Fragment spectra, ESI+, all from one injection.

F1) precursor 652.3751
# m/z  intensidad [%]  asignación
55.0548  9  C4H7+
67.0546  11  C5H7+
71.0496  8  C4H7O+
79.0544  33  C6H7+
81.0337  47  C5H5O+
81.0699  16  C6H9+
83.0492  29  C5H7O+
87.0442  10  C4H7O2+
89.0598  100  C4H9O2+
91.0540  17  C7H7+
93.0699  18  C7H9+
95.0491  23  C6H7O+
95.0855  13  C7H11+
97.0648  14  C6H9O+
99.0441  4  C5H7O2+
105.0698  18  C8H9+
107.0492  13  C7H7O+
107.0856  9  C8H11+
109.0651  5  C7H9O+
117.0701  12  C9H9+
119.0857  10  C9H11+
121.0646  8  C8H9O+
123.0806  8  C8H11O+
129.0700  8  C10H9+
130.0862  15
131.0855  14  C10H11+
133.0650  4  C9H9O+
133.0860  59
133.1015  9
135.0808  9  C9H11O+
141.0911  7  C8H13O2+
143.0859  5  C11H11+
157.1011  4  C12H13+
177.1129  15  C8H17O4+
271.1303  18
503.3069  4  C22H47O12+ loss of C5H11NO4
Interpretation: Likely formula C27H54O16 ([M+NH4]+, ion C27H58NO16+). This scan alone may not settle the call. Estimated probability 0.87. RT 170 s.
Candidates for C27H54O16 [M+NH4]+, with the chance of each: OCCOCCOCCOCCOCCOCCOCCOCCOCCOCCOCCOC1OCC(O)C(O)C1O (in silico), p=11%; not listed, p=89%

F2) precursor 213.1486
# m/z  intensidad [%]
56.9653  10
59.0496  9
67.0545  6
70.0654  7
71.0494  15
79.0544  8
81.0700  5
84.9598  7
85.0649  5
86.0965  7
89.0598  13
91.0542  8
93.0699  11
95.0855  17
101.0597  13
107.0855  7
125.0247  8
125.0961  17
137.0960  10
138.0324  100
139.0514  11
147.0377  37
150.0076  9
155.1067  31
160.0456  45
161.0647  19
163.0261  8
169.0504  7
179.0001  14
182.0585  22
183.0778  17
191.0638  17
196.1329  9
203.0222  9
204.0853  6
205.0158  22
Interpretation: Tentative composition C12H21O3+. Much of the strong signal is not assigned to this ion. RT 141 s.

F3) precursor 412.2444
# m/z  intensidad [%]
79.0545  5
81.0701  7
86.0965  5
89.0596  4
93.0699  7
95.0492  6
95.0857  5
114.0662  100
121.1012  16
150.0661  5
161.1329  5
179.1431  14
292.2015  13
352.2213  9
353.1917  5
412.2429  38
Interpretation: Low-mass fragments fit 121.1012 C9H13+, 114.0662 C4H8N3O+, 95.0857 C7H11+, 95.0492 C6H7O+, 93.0699 C7H9+, 81.0701 C6H9+. Ranked ion formulas (unconfirmed): C20H34N3O6+ 0.33. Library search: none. RT 250 s.

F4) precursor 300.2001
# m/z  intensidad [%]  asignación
57.0703  6  C4H9+
67.0545  5  C5H7+
69.0703  6  C5H9+
70.0655  6
72.0811  5
79.0544  4  C6H7+
81.0701  14  C6H9+
83.0856  6  C6H11+
84.0808  20
86.0966  7
89.0598  100  C4H9O2+
93.0697  4  C7H9+
95.0857  9  C7H11+
105.0700  4  C8H9+ loss of C4H21NO7
107.0854  5  C8H11+ loss of C4H19NO7
109.1012  8  C8H13+ loss of C4H17NO7
119.0855  4  C9H11+ loss of C3H19NO7
121.1014  5  C9H13+ loss of C3H17NO7
123.0803  4  C8H11O+ loss of C4H19NO6
123.1168  13  C9H15+ loss of C3H15NO7
129.1023  4
133.0860  55
161.1326  5
177.1121  15
202.1076  4  C9H16NO4+ loss of C3H14O3
204.9335  8
222.9439  4
248.9407  4
276.9538  6
283.1748  40  C12H27O7+ loss of NH3
Interpretation: Tentative composition C12H30NO7+. This scan alone may not settle the call. Estimated probability 0.80. RT 259 s.

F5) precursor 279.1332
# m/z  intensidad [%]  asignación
60.0448  6  C2H6NO+
67.0546  6  C5H7+
74.0239  7  C2H4NO2+
82.0652  40  C5H8N+ loss of C9H11NO4
84.0809  23  C5H10N+ loss of C9H9NO4
92.0494  6  C6H6N+ loss of C8H13NO4
94.0651  20  C6H8N+ loss of C8H11NO4
108.0444  17  C6H6NO+ loss of C8H13NO3
110.0600  8  C6H8NO+ loss of C8H11NO3
120.0809  11  C8H10N+ loss of C6H9NO4
122.0600  51  C7H8NO+ loss of C7H11NO3
124.0760  6  C7H10NO+ loss of C7H9NO3
124.0870  31
128.0705  24  C6H10NO2+ loss of C8H9NO2
130.0862  6  C6H12NO2+ loss of C8H7NO2
134.0964  34  C9H12N+ loss of C5H7NO4
146.0964  34  C10H12N+ loss of C4H7NO4
148.0758  15  C9H10NO+ loss of C5H9NO3
148.1120  91  C10H14N+ loss of C4H5NO4
156.0114  24
158.0964  16  C11H12N+ loss of C3H7NO4
161.1075  7  C10H13N2+ loss of C4H6O4
162.0912  5  C10H12NO+ loss of C4H7NO3
163.1229  14  C10H15N2+ loss of C4H4O4
170.0809  5  C8H12NO3+ loss of C6H7NO
174.0913  13  C11H12NO+ loss of C3H7NO3
175.1230  100  C11H15N2+ loss of C3H4O4
176.1069  7  C11H14NO+ loss of C3H5NO3
191.1178  21  C11H15N2O+ loss of C3H4O3
192.1019  24  C11H14NO2+ loss of C3H5NO2
204.0438  62
209.1286  8  C11H17N2O2+ loss of C3H2O2
219.1129  15  C12H15N2O2+ loss of C2H4O2
237.1233  22  C12H17N2O3+ loss of C2H2O
251.1387  6  C13H19N2O3+ loss of CO
279.1342  6  C14H19N2O4+ precursor
Interpretation: Tentative composition C14H19N2O4+. This ion alone may not settle the call. Estimated probability 0.82. RT 144 s.

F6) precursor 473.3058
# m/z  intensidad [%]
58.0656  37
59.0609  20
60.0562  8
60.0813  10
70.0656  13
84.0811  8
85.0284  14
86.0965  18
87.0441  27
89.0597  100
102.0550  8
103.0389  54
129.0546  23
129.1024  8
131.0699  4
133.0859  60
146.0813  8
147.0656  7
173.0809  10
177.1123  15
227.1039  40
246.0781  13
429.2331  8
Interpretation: Low-mass fragments fit 146.0813 C6H12NO3+, 129.1024 C6H13N2O+, 129.0546 C6H9O3+, 103.0389 C4H7O3+, 102.0550 C4H8NO2+, 89.0597 C4H9O2+, 87.0441 C4H7O2+, 86.0965 C5H12N+, 85.0284 C4H5O2+, 84.0811 C5H10N+, 70.0656 C4H8N+, 60.0813 C3H10N+, 59.0609 C2H7N2+, 58.0656 C3H8N+. No confident formula. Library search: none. RT 154 s.

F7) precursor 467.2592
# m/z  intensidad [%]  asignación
89.0598  64  C4H9O2+
95.0604  33  C5H7N2+
123.0553  100  C6H7N2O+
133.0860  41
136.0757  7  C8H10NO+
141.0658  45  C6H9N2O2+
177.1121  8  C8H17O4+
327.2026  13  C14H31O8+ loss of C6H8N2O2
371.2271  18  C16H35O9+ loss of C4H4N2O
449.2494  19  C20H37N2O9+ loss of H2O
Interpretation: Tentative composition C20H39N2O10+. Estimated probability 0.58. RT 119 s.

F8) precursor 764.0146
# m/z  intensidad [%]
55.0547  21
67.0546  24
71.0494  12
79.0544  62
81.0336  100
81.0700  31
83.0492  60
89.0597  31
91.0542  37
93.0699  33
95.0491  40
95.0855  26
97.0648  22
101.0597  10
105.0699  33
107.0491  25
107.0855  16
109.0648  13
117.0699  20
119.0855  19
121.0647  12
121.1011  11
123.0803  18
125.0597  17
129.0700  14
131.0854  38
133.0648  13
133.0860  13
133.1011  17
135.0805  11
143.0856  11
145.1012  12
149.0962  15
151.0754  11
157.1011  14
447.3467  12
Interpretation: Low-mass fragments fit 157.1011 C12H13+, 149.0962 C10H13O+, 145.1012 C11H13+, 143.0856 C11H11+, 135.0805 C9H11O+, 131.0854 C10H11+, 129.0700 C10H9+, 125.0597 C7H9O2+, 123.0803 C8H11O+, 121.1011 C9H13+, 121.0647 C8H9O+, 119.0855 C9H11+, 117.0699 C9H9+, 109.0648 C7H9O+, 107.0855 C8H11+, 107.0491 C7H7O+, 105.0699 C8H9+, 101.0597 C5H9O2+, 97.0648 C6H9O+, 95.0855 C7H11+, 95.0491 C6H7O+, 93.0699 C7H9+, 91.0542 C7H7+, 89.0597 C4H9O2+, 83.0492 C5H7O+, 81.0700 C6H9+, 81.0336 C5H5O+, 79.0544 C6H7+, 71.0494 C4H7O+, 67.0546 C5H7+, 55.0547 C4H7+. No confident formula. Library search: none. RT 236 s.

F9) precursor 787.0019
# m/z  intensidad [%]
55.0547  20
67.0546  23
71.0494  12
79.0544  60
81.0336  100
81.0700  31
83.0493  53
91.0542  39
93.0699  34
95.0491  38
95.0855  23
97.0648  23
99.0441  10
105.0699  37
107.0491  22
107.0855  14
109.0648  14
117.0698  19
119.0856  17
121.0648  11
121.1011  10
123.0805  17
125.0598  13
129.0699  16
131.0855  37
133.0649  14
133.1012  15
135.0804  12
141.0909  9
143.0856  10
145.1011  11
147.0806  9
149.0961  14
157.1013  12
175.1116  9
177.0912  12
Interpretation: Low-mass fragments fit 157.1013 C12H13+, 149.0961 C10H13O+, 145.1011 C11H13+, 143.0856 C11H11+, 141.0909 C8H13O2+, 135.0804 C9H11O+, 131.0855 C10H11+, 129.0699 C10H9+, 125.0598 C7H9O2+, 123.0805 C8H11O+, 121.1011 C9H13+, 121.0648 C8H9O+, 119.0856 C9H11+, 117.0698 C9H9+, 109.0648 C7H9O+, 107.0855 C8H11+, 107.0491 C7H7O+, 105.0699 C8H9+, 99.0441 C5H7O2+, 97.0648 C6H9O+, 95.0855 C7H11+, 95.0491 C6H7O+, 93.0699 C7H9+, 91.0542 C7H7+, 83.0493 C5H7O+, 81.0700 C6H9+, 81.0336 C5H5O+, 79.0544 C6H7+, 71.0494 C4H7O+, 67.0546 C5H7+, 55.0547 C4H7+. No confident formula. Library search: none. RT 253 s.

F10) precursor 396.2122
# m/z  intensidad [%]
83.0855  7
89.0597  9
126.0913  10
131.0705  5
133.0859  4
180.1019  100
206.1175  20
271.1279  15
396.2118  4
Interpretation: Ranked ion formulas (unconfirmed): C19H30N3O6+ 0.53. The first would be C19H29N3O6 as [M+H]+. Assuming C19H30N3O6+: main product ions: 271.1279 C12H19N2O5+, 206.1175 C12H16NO2+, 180.1019 C10H14NO2+, 131.0705 C6H11O3+, 126.0913 C7H12NO+, 89.0597 C4H9O2+, 83.0855 C6H11+. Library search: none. RT 237 s.

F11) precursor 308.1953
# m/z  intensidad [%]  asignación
55.0547  4  C4H7+
83.0856  9  C6H11+
86.0965  4  C5H12N+
107.0855  5  C8H11+
123.0916  10  C7H11N2+ loss of C9H15NO3
126.0913  8  C7H12NO+ loss of C9H14N2O2
165.1022  19  C9H13N2O+ loss of C7H13NO2
166.0863  34  C9H12NO2+ loss of C7H14N2O
180.1020  12  C10H14NO2+ loss of C6H12N2O
181.1073  5
183.1128  100  C9H15N2O2+ loss of C7H11NO
184.1164  5
249.1096  11
308.1954  65  C16H26N3O3+ precursor
Interpretation: Tentative composition C16H26N3O3+. Estimated probability 0.66. RT 242 s.

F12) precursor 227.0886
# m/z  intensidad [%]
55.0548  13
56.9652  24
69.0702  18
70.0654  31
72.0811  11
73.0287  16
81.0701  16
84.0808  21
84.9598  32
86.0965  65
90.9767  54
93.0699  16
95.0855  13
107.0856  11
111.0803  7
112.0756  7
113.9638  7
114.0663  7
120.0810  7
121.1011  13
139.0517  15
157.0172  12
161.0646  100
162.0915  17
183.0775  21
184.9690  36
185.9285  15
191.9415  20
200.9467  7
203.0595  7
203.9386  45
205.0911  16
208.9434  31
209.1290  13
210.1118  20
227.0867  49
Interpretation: Low-mass fragments fit 120.0810 C8H10N+, 114.0663 C4H8N3O+, 111.0803 C7H11O+, 95.0855 C7H11+, 84.0808 C5H10N+, 81.0701 C6H9+, 73.0287 C3H5O2+, 70.0654 C4H8N+, 69.0702 C5H9+, 55.0548 C4H7+. No confident formula. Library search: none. RT 120 s.

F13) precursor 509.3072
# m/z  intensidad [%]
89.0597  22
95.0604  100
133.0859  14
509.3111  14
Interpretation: Low-mass fragments fit 95.0604 C5H7N2+, 89.0597 C4H9O2+. Ranked ion formulas (unconfirmed): C23H45N2O10+ 0.19. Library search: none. RT 162 s.

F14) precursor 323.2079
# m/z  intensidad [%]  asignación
87.0441  5  C4H7O2+
89.0597  5
103.0389  13  C4H7O3+
138.0914  5  C8H12NO+ loss of C8H15N3O2
163.0866  15  C9H11N2O+ loss of C7H16N2O2
168.0656  5  C8H10NO3+ loss of C8H17N3
180.1132  6  C9H14N3O+ loss of C7H13NO2
181.0971  100  C9H13N2O2+ loss of C7H14N2O
182.1004  6
185.0920  5  C8H13N2O3+ loss of C8H14N2
Interpretation: Likely formula C16H26N4O3 ([M+H]+, ion C16H27N4O3+). This scan alone may not settle the call. Estimated probability 0.78. RT 133 s.
Candidates for C16H26N4O3 [M+H]+, with the chance of each: CNC(=N)NCCCCNC(=O)CCc1ccc(O)c(OC)c1 (in silico), p=10%; not listed, p=90%

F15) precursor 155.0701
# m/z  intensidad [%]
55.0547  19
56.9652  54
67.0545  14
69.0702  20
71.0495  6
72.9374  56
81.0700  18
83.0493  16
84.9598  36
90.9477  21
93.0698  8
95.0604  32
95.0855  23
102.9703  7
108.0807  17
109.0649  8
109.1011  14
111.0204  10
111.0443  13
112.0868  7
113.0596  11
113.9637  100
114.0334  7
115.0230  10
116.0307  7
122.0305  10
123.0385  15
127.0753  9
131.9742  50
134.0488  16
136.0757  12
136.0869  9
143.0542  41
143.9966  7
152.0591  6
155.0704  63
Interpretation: Tentative composition C8H11O3+. Much of the strong signal is not assigned to this ion. RT 159 s.

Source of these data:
Source: Homo sapiens
Acquired on: Q Exactive
Study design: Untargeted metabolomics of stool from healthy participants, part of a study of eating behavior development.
Run details: extract: ethanol-water (9:1); method: C18 RP-UHPLC, Q Exactive, positive mode; clinical group: healthy; material: stool
Dataset: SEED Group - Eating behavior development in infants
Tags: Metabolomics
